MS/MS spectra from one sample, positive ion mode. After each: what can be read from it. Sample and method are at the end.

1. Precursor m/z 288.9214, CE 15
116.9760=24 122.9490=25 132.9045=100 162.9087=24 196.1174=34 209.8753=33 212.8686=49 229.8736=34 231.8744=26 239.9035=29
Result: No formula scored well. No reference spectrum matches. Retention time: 0.1 min.

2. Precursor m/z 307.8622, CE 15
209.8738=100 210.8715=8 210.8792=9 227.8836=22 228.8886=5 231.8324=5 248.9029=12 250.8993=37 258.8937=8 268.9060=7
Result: Reads as inorganic or metal-containing ion. (p = 0.80). Retention time: 0.3 min.

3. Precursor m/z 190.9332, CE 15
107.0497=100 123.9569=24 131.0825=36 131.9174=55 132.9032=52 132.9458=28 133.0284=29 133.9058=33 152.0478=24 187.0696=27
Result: No formula scored well. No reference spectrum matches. Retention time: 0.4 min.

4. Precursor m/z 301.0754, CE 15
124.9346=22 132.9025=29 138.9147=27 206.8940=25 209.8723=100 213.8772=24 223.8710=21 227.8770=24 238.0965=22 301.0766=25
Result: Ion formula C18H15NaOP+; adduct and structure open. This ion alone may not settle the call. Some main peaks are unassigned, so the spectrum may be mixed. Retention time: 0.5 min.

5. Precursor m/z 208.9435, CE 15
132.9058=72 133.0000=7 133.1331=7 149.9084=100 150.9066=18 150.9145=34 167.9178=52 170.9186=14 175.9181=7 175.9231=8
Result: Reads as inorganic or metal-containing ion. (p = 0.80). Retention time: 0.5 min.

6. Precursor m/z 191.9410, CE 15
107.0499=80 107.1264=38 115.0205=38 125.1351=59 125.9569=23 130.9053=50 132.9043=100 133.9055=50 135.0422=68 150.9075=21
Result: Reads as inorganic or metal-containing ion. This scan alone may not settle the call. (p = 0.78). Retention time: 0.6 min.

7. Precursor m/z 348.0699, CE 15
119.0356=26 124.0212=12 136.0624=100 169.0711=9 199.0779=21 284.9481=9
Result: [M+H]+ of C10H14N5O7P; a weak lead is adenosine 5'-monophosphate, Nc1ncnc2c1ncn2C1OC(COP(=O)(O)O)C(O)C1O or something close to it. (p = 0.66). Retention time: 0.8 min.
Assigned peaks: 119.0356 = C5H3N4+; 136.0624 = C5H6N5+
Possible structures for C10H14N5O7P [M+H]+ (probability): 0.28 2'-Adenylic acid, Nc1ncnc2c1ncn2C1OC(CO)C(O)C1OP(=O)(O)O; 0.04 adenosine 5'-monophosphate, Nc1ncnc2c1ncn2C1OC(COP(=O)(O)O)C(O)C1O; 0.04 3'-AMP, Nc1ncnc2c1ncn2C1OC(CO)C(OP(=O)(O)O)C1O; 0.64 none of these

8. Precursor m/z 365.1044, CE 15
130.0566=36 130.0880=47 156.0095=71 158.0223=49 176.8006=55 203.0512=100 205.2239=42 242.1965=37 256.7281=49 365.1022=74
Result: Precursor loses C6H10O5 to 203.0512. No formula scored well. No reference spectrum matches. Retention time: 0.8 min.

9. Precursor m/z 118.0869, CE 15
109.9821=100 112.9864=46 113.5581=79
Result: Tentative composition C5H12NO2+. This scan alone may not settle the call. Some main peaks are unassigned, so the spectrum may be mixed. Retention time: 1.0 min.

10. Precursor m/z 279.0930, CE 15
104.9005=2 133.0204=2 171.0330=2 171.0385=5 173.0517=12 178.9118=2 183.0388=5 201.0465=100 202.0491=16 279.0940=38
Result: [M+H]+ of C18H15OP; best candidate, uncertain: Triphenylphosphine oxide, O=P(c1ccccc1)(c1ccccc1)c1ccccc1. This scan alone may not settle the call. (p = 0.58). Retention time: 1.3 min.
Assigned peaks: 201.0465 = C12H10OP+; 279.0940 = precursor
Possible structures for C18H15OP [M+H]+ (probability): 0.58 Triphenylphosphine oxide, O=P(c1ccccc1)(c1ccccc1)c1ccccc1; 0.42 none of these

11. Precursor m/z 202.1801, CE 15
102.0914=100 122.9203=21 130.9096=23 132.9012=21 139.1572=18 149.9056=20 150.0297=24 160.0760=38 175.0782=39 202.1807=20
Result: Tentative composition C11H24NO2+. Some main peaks are unassigned, so the spectrum may be mixed. Retention time: 1.5 min.

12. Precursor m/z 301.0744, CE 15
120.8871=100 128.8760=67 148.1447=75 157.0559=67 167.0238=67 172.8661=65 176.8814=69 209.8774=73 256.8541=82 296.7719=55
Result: Ion formula C18H15NaOP+; adduct and structure open. This ion alone may not settle the call. Some main peaks are unassigned, so the spectrum may be mixed. Retention time: 1.8 min.

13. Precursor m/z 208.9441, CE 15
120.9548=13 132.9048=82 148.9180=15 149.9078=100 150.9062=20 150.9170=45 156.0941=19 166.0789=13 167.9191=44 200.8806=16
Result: Reads as inorganic or metal-containing ion. (p = 0.80). Retention time: 2.0 min.

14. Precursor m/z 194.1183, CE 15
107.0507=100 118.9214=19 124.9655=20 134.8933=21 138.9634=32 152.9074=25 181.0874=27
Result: Tentative composition C11H16NO2+. This scan alone may not settle the call. Some main peaks are unassigned, so the spectrum may be mixed. Retention time: 2.0 min.

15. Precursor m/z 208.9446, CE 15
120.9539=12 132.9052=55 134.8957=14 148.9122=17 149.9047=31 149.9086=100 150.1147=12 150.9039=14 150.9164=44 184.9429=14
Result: Reads as inorganic or metal-containing ion. This scan alone may not settle the call. (p = 0.78) The spectrum may be mixed. Retention time: 2.3 min.

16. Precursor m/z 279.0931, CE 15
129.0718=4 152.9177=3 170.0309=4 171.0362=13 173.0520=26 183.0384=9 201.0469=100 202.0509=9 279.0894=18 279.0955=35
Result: [M+H]+ of C18H15OP; best candidate, uncertain: Triphenylphosphine oxide, O=P(c1ccccc1)(c1ccccc1)c1ccccc1. Class: Benzene and substituted derivatives. This scan alone may not settle the call. (p = 0.54). Retention time: 2.8 min.
Assigned peaks: 201.0469 = C12H10OP+; 279.0955 = precursor
Possible structures for C18H15OP [M+H]+ (probability): 0.54 Triphenylphosphine oxide, O=P(c1ccccc1)(c1ccccc1)c1ccccc1; 0.46 none of these

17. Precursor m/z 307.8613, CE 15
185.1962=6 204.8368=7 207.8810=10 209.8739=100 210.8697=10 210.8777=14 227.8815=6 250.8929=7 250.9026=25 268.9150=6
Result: Reads as inorganic or metal-containing ion. (p = 0.80). Retention time: 2.9 min.

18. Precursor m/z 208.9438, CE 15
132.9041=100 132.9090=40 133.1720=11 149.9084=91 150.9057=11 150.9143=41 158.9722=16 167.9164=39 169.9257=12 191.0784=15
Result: Reads as inorganic or metal-containing ion. (p = 0.80). Retention time: 2.9 min.

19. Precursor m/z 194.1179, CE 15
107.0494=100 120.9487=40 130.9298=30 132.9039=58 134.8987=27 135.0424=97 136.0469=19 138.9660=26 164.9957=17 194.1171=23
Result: Tentative composition C11H16NO2+. The call may need more than this one scan. Some main peaks are unassigned, so the spectrum may be mixed. Retention time: 3.0 min.

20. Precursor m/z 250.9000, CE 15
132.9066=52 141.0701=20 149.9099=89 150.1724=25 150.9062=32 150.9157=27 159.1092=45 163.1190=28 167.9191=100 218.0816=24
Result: No formula scored well. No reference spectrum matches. The spectrum may be mixed. Retention time: 3.2 min.

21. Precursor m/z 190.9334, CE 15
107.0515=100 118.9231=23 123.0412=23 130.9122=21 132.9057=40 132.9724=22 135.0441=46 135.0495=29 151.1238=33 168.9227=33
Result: Precursor loses C2H4O2 to 130.9122. No formula scored well. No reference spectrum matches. Retention time: 3.2 min.

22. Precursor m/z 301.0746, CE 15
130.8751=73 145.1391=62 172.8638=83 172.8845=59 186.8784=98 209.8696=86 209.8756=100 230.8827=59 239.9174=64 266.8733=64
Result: Ion formula C18H15NaOP+; adduct and structure open. This ion alone may not settle the call. Some main peaks are unassigned, so the spectrum may be mixed. Retention time: 3.3 min.

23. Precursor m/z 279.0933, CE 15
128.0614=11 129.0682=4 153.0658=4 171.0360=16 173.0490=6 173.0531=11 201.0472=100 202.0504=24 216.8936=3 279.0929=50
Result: [M+H]+ of C18H15OP; best candidate, uncertain: Triphenylphosphine oxide, O=P(c1ccccc1)(c1ccccc1)c1ccccc1. Class: Benzene and substituted derivatives. This scan alone may not settle the call. (p = 0.58). Retention time: 3.5 min.
Assigned peaks: 201.0472 = C12H10OP+; 279.0929 = precursor
Possible structures for C18H15OP [M+H]+ (probability): 0.58 Triphenylphosphine oxide, O=P(c1ccccc1)(c1ccccc1)c1ccccc1; 0.42 none of these

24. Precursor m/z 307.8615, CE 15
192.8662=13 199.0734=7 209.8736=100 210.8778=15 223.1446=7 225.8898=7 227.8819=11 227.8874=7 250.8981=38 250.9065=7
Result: Reads as inorganic or metal-containing ion. This scan alone may not settle the call. (p = 0.78). Retention time: 3.7 min.

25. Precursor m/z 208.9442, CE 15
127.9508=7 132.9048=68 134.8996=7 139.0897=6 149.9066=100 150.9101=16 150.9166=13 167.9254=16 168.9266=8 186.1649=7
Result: Reads as inorganic or metal-containing ion. (p = 0.80). Retention time: 3.8 min.

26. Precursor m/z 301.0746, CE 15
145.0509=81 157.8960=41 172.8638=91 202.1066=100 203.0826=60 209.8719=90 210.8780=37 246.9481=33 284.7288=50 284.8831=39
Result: Ion formula C18H15NaOP+; adduct and structure open. This ion alone may not settle the call. Some main peaks are unassigned, so the spectrum may be mixed. Retention time: 4.0 min.

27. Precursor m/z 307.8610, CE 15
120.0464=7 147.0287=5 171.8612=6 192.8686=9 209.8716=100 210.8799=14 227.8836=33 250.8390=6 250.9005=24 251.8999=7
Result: Reads as inorganic or metal-containing ion. This scan alone may not settle the call. (p = 0.78). Retention time: 4.4 min.

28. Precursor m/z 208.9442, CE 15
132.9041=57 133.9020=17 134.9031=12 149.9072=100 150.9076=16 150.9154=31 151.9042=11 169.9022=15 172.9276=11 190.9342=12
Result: Reads as inorganic or metal-containing ion. (p = 0.80). Retention time: 4.5 min.

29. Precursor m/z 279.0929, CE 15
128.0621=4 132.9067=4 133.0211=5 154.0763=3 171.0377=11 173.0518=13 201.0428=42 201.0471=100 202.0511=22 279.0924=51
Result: [M+H]+ of C18H15OP; best candidate, uncertain: Triphenylphosphine oxide, O=P(c1ccccc1)(c1ccccc1)c1ccccc1. Class: Benzene and substituted derivatives. This scan alone may not settle the call. (p = 0.70). Retention time: 5.2 min.
Assigned peaks: 201.0471 = C12H10OP+; 279.0924 = precursor
Possible structures for C18H15OP [M+H]+ (probability): 0.70 Triphenylphosphine oxide, O=P(c1ccccc1)(c1ccccc1)c1ccccc1; 0.30 none of these

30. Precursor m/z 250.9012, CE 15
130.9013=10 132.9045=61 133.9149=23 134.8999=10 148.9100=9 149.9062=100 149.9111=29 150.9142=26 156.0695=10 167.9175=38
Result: Reads as inorganic or metal-containing ion. (p = 0.80) The spectrum may be mixed. Retention time: 5.3 min.

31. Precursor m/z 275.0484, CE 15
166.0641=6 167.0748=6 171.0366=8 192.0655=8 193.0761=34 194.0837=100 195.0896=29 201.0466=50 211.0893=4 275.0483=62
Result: [M+H]+ of C13H10N2O3S, probably Ensulizole, O=S(=O)(O)c1ccc2nc(-c3ccccc3)[nH]c2c1. (p = 0.82). Retention time: 5.5 min.
Assigned peaks: 193.0761 = C13H9N2+ from *c1ccc2nc(-c3ccccc3)[nH]c2c1; 194.0837 = C13H10N2+•; 275.0483 = precursor
Possible structures for C13H10N2O3S [M+H]+ (probability): 0.82 Ensulizole, O=S(=O)(O)c1ccc2nc(-c3ccccc3)[nH]c2c1; 0.03 C[n+]1c2ccccc2nc2c(S(=O)(=O)[O-])cccc21; 0.15 none of these

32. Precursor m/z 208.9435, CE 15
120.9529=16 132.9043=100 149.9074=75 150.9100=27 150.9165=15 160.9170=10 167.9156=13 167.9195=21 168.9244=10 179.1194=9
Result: Reads as inorganic or metal-containing ion. (p = 0.80). Retention time: 5.6 min.

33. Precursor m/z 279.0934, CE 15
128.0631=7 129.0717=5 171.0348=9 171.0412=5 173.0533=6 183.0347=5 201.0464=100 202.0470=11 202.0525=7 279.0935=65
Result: [M+H]+ of C18H15OP; best candidate, uncertain: Triphenylphosphine oxide, O=P(c1ccccc1)(c1ccccc1)c1ccccc1. Class: Benzene and substituted derivatives. This scan alone may not settle the call. (p = 0.69). Retention time: 5.7 min.
Assigned peaks: 201.0464 = C12H10OP+; 279.0935 = precursor
Possible structures for C18H15OP [M+H]+ (probability): 0.69 Triphenylphosphine oxide, O=P(c1ccccc1)(c1ccccc1)c1ccccc1; 0.31 none of these

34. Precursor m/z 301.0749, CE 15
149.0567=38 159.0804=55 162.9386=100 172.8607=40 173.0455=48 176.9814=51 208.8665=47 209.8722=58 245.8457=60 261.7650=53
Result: Ion formula C18H15NaOP+; adduct and structure open. This ion alone may not settle the call. Some main peaks are unassigned, so the spectrum may be mixed. Retention time: 5.9 min.

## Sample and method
Acquired on: Waters SYNAPT G2-S
